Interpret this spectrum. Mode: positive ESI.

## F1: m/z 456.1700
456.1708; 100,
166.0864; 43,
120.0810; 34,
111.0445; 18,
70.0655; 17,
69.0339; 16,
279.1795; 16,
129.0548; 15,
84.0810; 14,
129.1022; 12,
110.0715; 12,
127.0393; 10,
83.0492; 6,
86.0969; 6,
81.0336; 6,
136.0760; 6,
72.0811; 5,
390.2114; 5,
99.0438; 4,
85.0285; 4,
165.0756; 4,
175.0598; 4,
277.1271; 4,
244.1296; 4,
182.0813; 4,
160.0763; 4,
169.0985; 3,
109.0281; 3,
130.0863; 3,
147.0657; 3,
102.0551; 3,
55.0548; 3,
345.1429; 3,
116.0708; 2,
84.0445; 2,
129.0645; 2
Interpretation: Likely formula C17H31N5O4S2 ([M+Na]+, ion C17H31N5NaO4S2+). This ion alone may not settle the call. Confidence 0.80. Observed at 0.5 min.
Assigned peaks: 456.1708: precursor; 390.2114: C17H29N5NaO4+ loss of H2S2; 345.1429: C14H25N4O2S2+; 182.0813: C9H12NO3+; 175.0598: C6H8N4NaO+; 166.0864: C9H12NO2+; 160.0763: C10H10NO+; 136.0760: C8H10NO+; 130.0863: C6H12NO2+; 129.1022: C6H13N2O+; 129.0548: C6H9O3+; 127.0393: C6H7O3+; 120.0810: C8H10N+; 116.0708: C5H10NO2+; 111.0445: C6H7O2+; 110.0715: C5H8N3+; 109.0281: C6H5O2+; 102.0551: C4H8NO2+; 99.0438: C5H7O2+; 86.0969: C5H12N+; 85.0285: C4H5O2+; 84.0810: C5H10N+; 84.0445: C4H6NO+; 83.0492: C5H7O+; 81.0336: C5H5O+; 72.0811: C4H10N+; 70.0655: C4H8N+; 69.0339: C4H5O+; 55.0548: C4H7+

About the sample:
Species: Rattus norvegicus
Instrument: Q Exactive
Material: feces
Title: ONR RatStudy
